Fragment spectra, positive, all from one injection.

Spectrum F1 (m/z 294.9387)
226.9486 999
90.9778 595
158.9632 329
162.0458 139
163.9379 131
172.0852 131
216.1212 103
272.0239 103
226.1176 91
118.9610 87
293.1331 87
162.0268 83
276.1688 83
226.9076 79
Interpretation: Likely inorganic or metal-containing ion. RT 14.0 min.

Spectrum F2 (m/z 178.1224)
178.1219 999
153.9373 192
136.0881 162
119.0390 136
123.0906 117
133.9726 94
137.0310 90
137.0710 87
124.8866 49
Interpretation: Best ion formula, uncertain: C11H16NO+. This scan alone may not settle the call. RT 14.1 min.

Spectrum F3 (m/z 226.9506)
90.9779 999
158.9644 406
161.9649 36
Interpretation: Likely salt cluster ion: C3HO4F3Na3+. RT 14.2 min.

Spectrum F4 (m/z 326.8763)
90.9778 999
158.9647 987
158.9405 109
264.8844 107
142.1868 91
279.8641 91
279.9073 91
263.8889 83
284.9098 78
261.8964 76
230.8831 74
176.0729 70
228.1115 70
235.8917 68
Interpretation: Likely inorganic or metal-containing ion. This scan alone may not settle the call. RT 14.3 min.

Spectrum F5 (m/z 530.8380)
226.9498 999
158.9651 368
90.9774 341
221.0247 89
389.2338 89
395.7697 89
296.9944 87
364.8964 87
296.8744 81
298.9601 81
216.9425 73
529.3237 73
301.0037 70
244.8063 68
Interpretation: Likely inorganic or metal-containing ion. This scan alone may not settle the call. RT 14.3 min.

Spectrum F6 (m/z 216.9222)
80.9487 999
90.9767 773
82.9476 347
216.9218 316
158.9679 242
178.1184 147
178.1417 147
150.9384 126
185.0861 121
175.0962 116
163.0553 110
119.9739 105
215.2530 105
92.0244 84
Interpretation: Likely salt cluster ion: C2O2ClF3Na3+. RT 14.3 min.

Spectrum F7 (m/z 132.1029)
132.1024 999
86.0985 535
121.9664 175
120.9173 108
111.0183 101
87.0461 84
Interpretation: Composition C6H14NO2+; not identified further. This scan alone may not settle the call. RT 14.4 min.

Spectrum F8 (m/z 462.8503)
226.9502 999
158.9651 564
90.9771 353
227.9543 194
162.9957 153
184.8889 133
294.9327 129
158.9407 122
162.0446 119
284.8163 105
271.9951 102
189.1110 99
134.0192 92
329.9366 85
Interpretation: Likely inorganic or metal-containing ion. This scan alone may not settle the call. RT 14.4 min.

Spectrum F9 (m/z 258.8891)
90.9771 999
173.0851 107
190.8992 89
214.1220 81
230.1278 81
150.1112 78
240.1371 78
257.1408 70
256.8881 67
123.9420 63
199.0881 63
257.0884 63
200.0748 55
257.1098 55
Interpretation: Likely salt cluster ion: CH5O4Cl2Na3K+. This scan alone may not settle the call. RT 14.4 min.

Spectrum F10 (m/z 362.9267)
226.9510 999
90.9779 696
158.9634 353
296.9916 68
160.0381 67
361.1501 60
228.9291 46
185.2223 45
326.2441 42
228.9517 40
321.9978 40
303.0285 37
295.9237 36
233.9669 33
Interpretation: Likely inorganic or metal-containing ion. RT 14.5 min.

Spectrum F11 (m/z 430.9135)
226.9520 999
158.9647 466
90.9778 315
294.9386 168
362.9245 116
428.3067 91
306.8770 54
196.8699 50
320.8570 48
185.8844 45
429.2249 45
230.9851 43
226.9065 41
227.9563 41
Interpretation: Likely inorganic or metal-containing ion. RT 14.5 min.

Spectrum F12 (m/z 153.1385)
153.1394 999 C9H17N2+ precursor
112.1125 63 C7H14N+ (C2H3N lost)
136.0890 46
Interpretation: Best ion formula, uncertain: C9H17N2+. This scan alone may not settle the call. RT 14.5 min.

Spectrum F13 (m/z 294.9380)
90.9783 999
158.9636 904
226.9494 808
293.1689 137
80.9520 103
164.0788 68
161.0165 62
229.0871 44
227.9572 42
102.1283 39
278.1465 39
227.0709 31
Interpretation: Likely salt cluster ion: C4O4F6Na3+. RT 14.5 min.

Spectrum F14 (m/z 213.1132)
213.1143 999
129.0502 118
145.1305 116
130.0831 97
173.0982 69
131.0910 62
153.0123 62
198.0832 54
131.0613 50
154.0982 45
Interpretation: Best ion formula, uncertain: C12H13N4+. This scan alone may not settle the call. RT 14.5 min.

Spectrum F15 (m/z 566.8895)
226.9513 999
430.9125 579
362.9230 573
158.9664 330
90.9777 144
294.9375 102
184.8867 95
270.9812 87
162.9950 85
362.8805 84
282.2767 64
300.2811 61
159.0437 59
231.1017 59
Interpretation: Likely inorganic or metal-containing ion. RT 14.5 min.

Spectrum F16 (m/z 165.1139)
124.0879 999 C6H10N3+ (C2H3N lost)
165.1128 868 C8H13N4+ precursor
123.0925 166 C7H11N2+ (CH2N2 lost)
110.0454 147
84.0826 139
118.0494 131
125.0913 123
148.0854 99 C8H10N3+ (NH3 lost)
83.0596 95 C4H7N2+ (C4H6N2 lost)
139.1000 95
116.9524 91
84.0582 83
119.9781 83
149.0917 83
Interpretation: Composition C8H13N4+; not identified further. This scan alone may not settle the call. RT 14.6 min.

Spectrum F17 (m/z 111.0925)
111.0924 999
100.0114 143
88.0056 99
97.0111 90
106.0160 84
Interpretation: Best ion formula, uncertain: C6H11N2+. This scan alone may not settle the call. RT 14.6 min.

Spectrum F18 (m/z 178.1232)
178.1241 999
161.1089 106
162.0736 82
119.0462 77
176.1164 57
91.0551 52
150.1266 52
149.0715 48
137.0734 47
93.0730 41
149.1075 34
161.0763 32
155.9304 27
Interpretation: Composition C11H16NO+; not identified further. This scan alone may not settle the call. RT 14.6 min.

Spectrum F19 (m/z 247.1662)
124.0874 999 C6H10N3+ (C6H9N3 lost)
247.1639 211 C12H19N6+ precursor
148.0865 116 C8H10N3+ (C4H9N3 lost)
165.1131 75 C8H13N4+ (C4H6N2 lost)
206.1365 73
125.0907 49
Interpretation: Best ion formula, uncertain: C12H19N6+. This scan alone may not settle the call. RT 14.6 min.

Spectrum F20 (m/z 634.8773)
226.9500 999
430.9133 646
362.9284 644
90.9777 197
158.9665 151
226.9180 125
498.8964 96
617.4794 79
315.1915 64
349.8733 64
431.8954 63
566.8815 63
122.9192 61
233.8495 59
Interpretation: Likely inorganic or metal-containing ion. RT 14.7 min.

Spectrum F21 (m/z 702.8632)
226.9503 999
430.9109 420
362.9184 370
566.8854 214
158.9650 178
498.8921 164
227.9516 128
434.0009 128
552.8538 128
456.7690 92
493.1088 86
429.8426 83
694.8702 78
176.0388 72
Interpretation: Likely salt cluster ion: C10H6O16F6Na9+. This scan alone may not settle the call. RT 14.7 min.

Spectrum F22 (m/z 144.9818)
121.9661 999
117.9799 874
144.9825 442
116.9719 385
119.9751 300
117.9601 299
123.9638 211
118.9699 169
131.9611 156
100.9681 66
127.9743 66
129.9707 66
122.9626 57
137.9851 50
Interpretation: Likely inorganic or metal-containing ion. RT 14.7 min.

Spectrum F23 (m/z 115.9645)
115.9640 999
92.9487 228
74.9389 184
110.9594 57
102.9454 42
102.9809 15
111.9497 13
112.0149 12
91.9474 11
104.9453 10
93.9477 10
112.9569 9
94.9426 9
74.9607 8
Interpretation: Likely inorganic or metal-containing ion. RT 14.7 min.

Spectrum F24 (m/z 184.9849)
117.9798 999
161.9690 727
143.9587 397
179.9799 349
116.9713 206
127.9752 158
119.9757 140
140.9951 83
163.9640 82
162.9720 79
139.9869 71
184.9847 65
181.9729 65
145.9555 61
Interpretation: Likely inorganic or metal-containing ion. RT 14.7 min.

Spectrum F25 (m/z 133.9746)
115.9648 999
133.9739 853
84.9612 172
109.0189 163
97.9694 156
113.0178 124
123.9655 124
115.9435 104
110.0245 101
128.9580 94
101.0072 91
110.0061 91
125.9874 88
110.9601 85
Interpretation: Likely inorganic or metal-containing ion. This scan alone may not settle the call. RT 14.7 min.

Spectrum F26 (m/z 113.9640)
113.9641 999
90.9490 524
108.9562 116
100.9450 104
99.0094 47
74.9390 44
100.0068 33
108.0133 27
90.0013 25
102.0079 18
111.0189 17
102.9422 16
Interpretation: Likely inorganic or metal-containing ion. RT 14.7 min.

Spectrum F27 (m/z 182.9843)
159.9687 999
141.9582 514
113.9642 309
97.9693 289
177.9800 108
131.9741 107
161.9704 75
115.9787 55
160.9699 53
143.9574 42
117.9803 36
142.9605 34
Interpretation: Likely inorganic or metal-containing ion. RT 14.7 min.

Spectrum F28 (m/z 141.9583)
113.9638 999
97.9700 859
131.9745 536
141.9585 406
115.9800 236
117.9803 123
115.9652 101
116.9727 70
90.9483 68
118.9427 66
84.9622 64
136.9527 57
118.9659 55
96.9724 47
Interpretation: Likely inorganic or metal-containing ion. RT 14.7 min.

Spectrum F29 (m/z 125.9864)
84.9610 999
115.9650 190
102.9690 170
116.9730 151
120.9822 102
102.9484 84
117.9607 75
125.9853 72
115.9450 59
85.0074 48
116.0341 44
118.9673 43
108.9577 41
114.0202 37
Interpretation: Likely inorganic or metal-containing ion. RT 14.8 min.

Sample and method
Instrument: maXis
Method: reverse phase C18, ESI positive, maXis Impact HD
Run type: blank
Title: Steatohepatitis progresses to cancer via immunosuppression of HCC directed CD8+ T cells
